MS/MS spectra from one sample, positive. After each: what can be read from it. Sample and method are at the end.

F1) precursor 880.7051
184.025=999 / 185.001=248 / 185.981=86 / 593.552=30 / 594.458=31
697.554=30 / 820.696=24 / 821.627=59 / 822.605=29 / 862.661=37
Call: Ion formula probably C52H97NO7P+. The selected precursor is its M+2 isotope peak. Retention time: 23.9 min.

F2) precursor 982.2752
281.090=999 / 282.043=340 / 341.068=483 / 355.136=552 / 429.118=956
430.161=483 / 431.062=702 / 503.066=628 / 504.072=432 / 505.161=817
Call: Ion formula probably C43H52NO25+. This scan alone may not settle the call. Retention time: 24.6 min.
Annotated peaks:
- 281.090 C13H15NO6+•
- 341.068 C21H11NO4+•
- 355.136 C27H17N+•
- 429.118 C22H21O9+
- 430.161 C23H26O8+•
- 431.062 C20H15O11+
- 503.066 C19H19O16+
- 505.161 C39H21O+

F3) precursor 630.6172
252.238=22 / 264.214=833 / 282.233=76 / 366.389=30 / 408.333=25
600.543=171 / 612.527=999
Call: Ion formula probably C42H80NO2+. This scan alone may not settle the call. Some main peaks are unassigned, so the spectrum may be mixed. Retention time: 24.4 min.

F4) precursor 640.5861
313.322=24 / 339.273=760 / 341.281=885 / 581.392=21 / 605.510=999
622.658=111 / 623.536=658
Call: Ion formula probably C39H78NO5+. This scan alone may not settle the call. Some main peaks are unassigned, so the spectrum may be mixed. Retention time: 24.2 min.

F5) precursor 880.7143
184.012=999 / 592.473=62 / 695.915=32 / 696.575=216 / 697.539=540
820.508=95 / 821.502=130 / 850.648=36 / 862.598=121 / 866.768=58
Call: [M+H]+ of PC O-44:4, C52H98NO7P. This scan alone may not settle the call. Retention time: 24.2 min.
Annotated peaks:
- 697.539 C40H76NO6P+•

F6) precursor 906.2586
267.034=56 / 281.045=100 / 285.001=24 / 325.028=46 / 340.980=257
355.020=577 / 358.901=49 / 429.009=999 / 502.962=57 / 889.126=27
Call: Reads as siloxane background ion. This scan alone may not settle the call. Retention time: 24.0 min.

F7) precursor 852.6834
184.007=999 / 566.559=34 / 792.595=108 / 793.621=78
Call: Ion formula probably C50H95NO7P+. This scan alone may not settle the call. Retention time: 24.0 min.

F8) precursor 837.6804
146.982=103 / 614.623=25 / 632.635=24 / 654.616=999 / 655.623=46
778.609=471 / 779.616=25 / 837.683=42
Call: Likely the lipid SM 42:1;O2 (C47H95N2O6P, [M+Na]+). Retention time: 24.2 min.
Annotated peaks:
- 146.982 C2H5NaO4P+
- 778.609 C44H86NNaO6P+ loss of C3H9N
- 837.683 C47H95N2NaO6P+ precursor

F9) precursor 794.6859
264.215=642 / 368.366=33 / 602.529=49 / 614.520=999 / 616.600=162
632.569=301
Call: Composition C48H92NO7+; not identified further. This scan alone may not settle the call. Retention time: 24.4 min.

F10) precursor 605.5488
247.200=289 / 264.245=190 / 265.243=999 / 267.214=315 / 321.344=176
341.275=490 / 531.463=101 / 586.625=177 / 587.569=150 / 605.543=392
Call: Ion formula probably C39H73O4+. This scan alone may not settle the call. Some main peaks are unassigned, so the spectrum may be mixed. Retention time: 24.2 min.

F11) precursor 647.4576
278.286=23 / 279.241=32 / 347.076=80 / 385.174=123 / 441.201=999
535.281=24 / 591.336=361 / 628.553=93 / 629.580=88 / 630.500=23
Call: Composition C42H64O3P+; not identified further. This scan alone may not settle the call. Some main peaks are unassigned, so the spectrum may be mixed. Retention time: 24.6 min.

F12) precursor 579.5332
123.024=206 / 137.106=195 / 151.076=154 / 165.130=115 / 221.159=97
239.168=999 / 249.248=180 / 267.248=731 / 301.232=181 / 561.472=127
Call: Composition C37H71O4+; not identified further. This scan alone may not settle the call. Some main peaks are unassigned, so the spectrum may be mixed. Retention time: 24.2 min.

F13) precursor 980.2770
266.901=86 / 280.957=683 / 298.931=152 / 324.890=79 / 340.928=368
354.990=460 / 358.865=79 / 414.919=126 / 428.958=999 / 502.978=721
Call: Ion C45H51NNaO22+, likely [M+Na]+ of C45H51NO22; structure open. This scan alone may not settle the call. Retention time: 24.5 min.
Annotated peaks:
- 354.990 C11H8NaO12+

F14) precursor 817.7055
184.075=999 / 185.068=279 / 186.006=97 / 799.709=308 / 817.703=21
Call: Ion formula probably C47H96N2O6P+. The selected precursor is its M+2 isotope peak. Retention time: 24.3 min.

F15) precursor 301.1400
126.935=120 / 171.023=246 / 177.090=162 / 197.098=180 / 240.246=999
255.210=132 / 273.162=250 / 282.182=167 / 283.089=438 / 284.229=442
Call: Composition C16H22NaO4+; not identified further. This ion alone may not settle the call. Some main peaks are unassigned, so the spectrum may be mixed. Retention time: 24.1 min.

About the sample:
Source: Homo sapiens
Instrument: LTQ Velos ETD
Material: blood plasma
Clinical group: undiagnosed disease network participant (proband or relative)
Method: LC-MS/MS lipidomics positive mode
Study: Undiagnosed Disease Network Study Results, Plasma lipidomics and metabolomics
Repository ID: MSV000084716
